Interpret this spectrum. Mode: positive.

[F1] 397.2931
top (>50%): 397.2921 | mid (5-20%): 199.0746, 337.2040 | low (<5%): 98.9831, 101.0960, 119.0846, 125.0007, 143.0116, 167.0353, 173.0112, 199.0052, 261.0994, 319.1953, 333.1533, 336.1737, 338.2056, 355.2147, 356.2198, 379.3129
Composition C21H42NaO5+; not identified further. Another ion of the same compound would help confirm this. Elutes at 407 s.

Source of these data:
Sample origin: Acinonyx jubatus
Acquired on: maXis
Health: healthy
Treatment: Special Beef diet
Material: feces
Project: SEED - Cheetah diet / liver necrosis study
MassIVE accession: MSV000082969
